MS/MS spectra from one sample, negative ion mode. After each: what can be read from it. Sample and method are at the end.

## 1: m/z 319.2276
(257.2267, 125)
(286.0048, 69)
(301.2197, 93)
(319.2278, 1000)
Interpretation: Ion formula C20H31O3-; adduct and structure open. Eluted at 121 s. CE 25.

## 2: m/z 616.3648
(110.9419, 35)
(224.0689, 58) C7H15NO5P-
(255.2326, 31)
(301.2072, 43)
(301.2427, 36)
(331.2641, 1000) C22H35O2-
(454.2859, 86)
(556.3400, 786) C29H51NO7P-
Interpretation: A weak lead: LPC 22:4, C30H54NO7P, [M+HCOO]-. Eluted at 123 s. CE 25.

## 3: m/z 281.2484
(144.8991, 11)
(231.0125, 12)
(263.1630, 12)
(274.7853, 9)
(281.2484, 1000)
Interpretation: Ion formula probably C18H33O2-. Possibly formed in the source. Eluted at 124 s. CE 25.

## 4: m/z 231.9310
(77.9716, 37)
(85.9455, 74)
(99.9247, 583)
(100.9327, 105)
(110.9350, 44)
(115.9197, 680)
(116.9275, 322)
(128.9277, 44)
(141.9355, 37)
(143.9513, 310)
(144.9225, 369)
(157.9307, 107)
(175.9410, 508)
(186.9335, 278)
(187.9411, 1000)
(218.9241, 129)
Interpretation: Likely inorganic or metal-containing ion. Eluted at 124 s. CE 25.

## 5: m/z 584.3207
(89.0233, 31)
(152.9951, 78) C3H6O5P-
(196.0375, 95) C5H11NO5P-
(255.2328, 761) C16H31O2-
(268.0592, 134) C8H15NO7P-
(452.2783, 1000) C21H43NO7P-
(494.2894, 107) C23H45NO8P-
(524.2962, 41)
(584.3213, 741) C26H51NO11P- (precursor)
Interpretation: Likely formula C26H52NO11P ([M-H]-, ion C26H51NO11P-). Eluted at 124 s. CE 25.
Ranked candidates for C26H52NO11P [M-H]-: CCCCCCCCCCCCCCCC(=O)OCC(COP(=O)(O)OCCN)OC1OCC(O)C(O)C1O (in silico): 11% | other: 89%

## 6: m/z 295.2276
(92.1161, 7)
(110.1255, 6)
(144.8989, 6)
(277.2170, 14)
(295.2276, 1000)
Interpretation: Ion formula C18H31O3-; adduct and structure open. Eluted at 127 s. CE 25.

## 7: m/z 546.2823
(152.9955, 63)
(196.0379, 93)
(281.2485, 1000) C18H33O2-
(301.2251, 35)
(478.2938, 907) C23H45NO7P-
Interpretation: Ion formula probably C24H46NNaO9P-. Another ion of the same compound would help confirm this. Eluted at 129 s. CE 25.

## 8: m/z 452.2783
(196.0375, 98) C5H11NO5P-
(255.2327, 1000) C16H31O2-
(452.2784, 370) C21H43NO7P- (precursor)
Interpretation: Probably LPE 16:0, C21H44NO7P, as [M-H]-. Eluted at 130 s. CE 25.

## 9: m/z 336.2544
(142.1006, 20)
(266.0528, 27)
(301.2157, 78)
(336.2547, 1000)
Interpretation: Ion formula probably C20H34NO3-. Eluted at 131 s. CE 25.

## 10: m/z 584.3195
(89.0231, 36)
(152.9950, 59) C3H6O5P-
(196.0373, 108) C5H11NO5P-
(224.0688, 33)
(255.2329, 700) C16H31O2-
(268.0602, 116)
(299.2592, 341) C18H35O3-
(301.1980, 37)
(301.2406, 62)
(452.2785, 1000) C21H43NO7P-
(494.2881, 94) C23H45NO8P-
(524.3375, 143)
(538.2390, 42)
(584.3213, 790) C26H51NO11P- (precursor)
Interpretation: Likely formula C26H52NO11P ([M-H]-, ion C26H51NO11P-). Eluted at 131 s. CE 25.
Ranked candidates for C26H52NO11P [M-H]-: CCCCCCCCCCCCCCCC(=O)OCC(COP(=O)(O)OCCN)OC1OCC(O)C(O)C1O (in silico): 11% | other: 89%

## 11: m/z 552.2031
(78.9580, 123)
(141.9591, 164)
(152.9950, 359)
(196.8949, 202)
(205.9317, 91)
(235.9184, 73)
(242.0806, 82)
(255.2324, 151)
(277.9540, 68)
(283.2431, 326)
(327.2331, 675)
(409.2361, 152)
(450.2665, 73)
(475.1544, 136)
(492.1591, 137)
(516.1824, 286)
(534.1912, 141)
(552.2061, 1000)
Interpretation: Precursor loses H2O to 534.1912, 2 H2O to 516.1824. Eluted at 134 s. CE 25.

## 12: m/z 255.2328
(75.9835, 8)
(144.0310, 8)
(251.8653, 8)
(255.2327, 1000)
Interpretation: Ion formula probably C16H31O2-. Possibly formed in the source. Eluted at 135 s. CE 25.

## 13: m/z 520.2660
(152.9948, 84)
(196.0373, 97)
(255.2327, 1000) C16H31O2-
(295.2638, 46) C19H35O2-
(433.2369, 30)
(452.2784, 949) C21H43NO7P-
Interpretation: A weak lead: LPE 16:0, C21H44NO7P, [M-H+HCOONa]-. Another ion of the same compound would help confirm this. Eluted at 136 s. CE 25.

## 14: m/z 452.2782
(196.0376, 102) C5H11NO5P-
(255.2328, 1000) C16H31O2-
(452.2784, 384) C21H43NO7P- (precursor)
Interpretation: Probably LPE 16:0, C21H44NO7P, as [M-H]-. Eluted at 137 s. CE 25.

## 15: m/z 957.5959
(196.0373, 63) C5H11NO5P-
(281.2484, 794) C18H33O2-
(478.2937, 1000) C23H45NO7P-
Interpretation: Ion formula probably C46H91N2O14P2-. Eluted at 137 s. CE 25.

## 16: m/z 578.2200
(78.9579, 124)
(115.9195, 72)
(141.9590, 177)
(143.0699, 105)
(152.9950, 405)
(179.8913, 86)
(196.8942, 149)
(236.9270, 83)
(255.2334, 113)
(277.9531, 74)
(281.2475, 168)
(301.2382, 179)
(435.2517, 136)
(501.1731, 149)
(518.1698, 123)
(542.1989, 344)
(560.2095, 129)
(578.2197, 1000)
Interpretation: Precursor loses H2O to 560.2095, 2 H2O to 542.1989. Eluted at 138 s. CE 25.

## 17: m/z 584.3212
(82.8769, 77)
(110.9394, 93)
(144.9030, 76)
(152.9957, 94) C3H6O5P-
(168.0553, 96)
(207.8581, 74)
(229.9875, 78)
(255.2325, 668) C16H31O2-
(268.0591, 116) C8H15NO7P-
(293.8340, 70)
(299.2592, 439) C18H35O3-
(301.2227, 160)
(310.1323, 78)
(452.2782, 1000) C21H43NO7P-
(461.9988, 81)
(524.3345, 114)
(584.3224, 738) C26H51NO11P- (precursor)
Interpretation: Likely formula C26H52NO11P ([M-H]-, ion C26H51NO11P-). Eluted at 138 s. CE 25.
Ranked candidates for C26H52NO11P [M-H]-: CCCCCCCCCCCCCCCC(=O)OCC(COP(=O)(O)OCCN)OC1OCC(O)C(O)C1O (in silico): 11% | other: 89%

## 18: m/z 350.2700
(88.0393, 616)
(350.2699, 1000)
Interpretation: Ion formula probably C21H36NO3-. Another ion of the same compound would help confirm this. Eluted at 139 s. CE 25.

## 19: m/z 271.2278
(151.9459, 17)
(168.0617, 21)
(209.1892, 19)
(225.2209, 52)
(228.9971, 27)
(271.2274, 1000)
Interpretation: Ion formula probably C16H31O3-. Eluted at 140 s. CE 25.

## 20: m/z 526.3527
(226.9880, 34)
(329.2479, 124) C22H33O2-
(466.3307, 1000) C23H49NO6P-
Interpretation: A weak lead: LPC O-16:0, C24H52NO6P, [M+HCOO]-. A better scan would help confirm this. Eluted at 144 s. CE 25.

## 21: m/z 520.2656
(152.9949, 117)
(196.0373, 115)
(224.0688, 38)
(255.2326, 1000) C16H31O2-
(295.2641, 409) C19H35O2-
(301.2223, 41)
(433.2392, 41)
(436.2821, 41) C21H43NO6P-
(452.2784, 921) C21H43NO7P-
(520.2582, 41)
Interpretation: A weak lead: LPE 16:0, C21H44NO7P, [M-H+HCOONa]-. Another ion of the same compound would help confirm this. Eluted at 145 s. CE 25.

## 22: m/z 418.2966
(110.9457, 28)
(115.9197, 61)
(180.0659, 357) C9H10NO3-
(184.9305, 24)
(214.8957, 28)
(226.8885, 55)
(226.9145, 56)
(240.0136, 26)
(301.2183, 56)
(350.2705, 46) C21H36NO3-
(374.3083, 55)
(418.2969, 1000) C25H40NO4- (precursor)
Interpretation: Ion formula probably C25H40NO4-. Eluted at 145 s. CE 25.
Ranked candidates for C25H41NO4 [M-H]-: Tyr-C16:0, CCCCCCCCCCCCCCCC(=O)NC(Cc1ccc(O)cc1)C(=O)O: 44% | other: 56%

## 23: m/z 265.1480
(96.9591, 66) HO4S-
(133.9413, 15)
(144.9741, 13)
(184.1349, 14)
(265.1478, 1000) C12H25O4S- (precursor)
Interpretation: Ion formula probably C12H25O4S-. Eluted at 145 s. CE 25.
Ranked candidates for C12H26O4S [M-H]-: Dodecyl sulfate, CCCCCCCCCCCCOS(=O)(=O)O: 34% | other: 66%

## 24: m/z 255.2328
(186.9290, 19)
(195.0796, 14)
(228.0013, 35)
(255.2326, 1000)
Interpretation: Ion formula probably C16H31O2-. Eluted at 146 s. CE 25.

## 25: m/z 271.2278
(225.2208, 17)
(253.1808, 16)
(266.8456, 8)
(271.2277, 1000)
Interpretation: Ion formula probably C16H31O3-. Eluted at 147 s. CE 25.

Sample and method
Sample origin: Mus musculus
Acquired on: Thermo Q Exactive Plus Orbitrap
Study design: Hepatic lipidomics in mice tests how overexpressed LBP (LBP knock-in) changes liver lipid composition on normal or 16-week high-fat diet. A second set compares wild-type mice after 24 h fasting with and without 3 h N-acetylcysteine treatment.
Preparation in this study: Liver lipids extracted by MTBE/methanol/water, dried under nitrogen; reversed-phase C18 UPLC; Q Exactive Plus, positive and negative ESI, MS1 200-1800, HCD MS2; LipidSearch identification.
Run details: method: negative mode, reversed phase C18; genotype: wild type; material: liver; treatment: 24 h fasting then N-acetylcysteine; time: 3 h NAC
Data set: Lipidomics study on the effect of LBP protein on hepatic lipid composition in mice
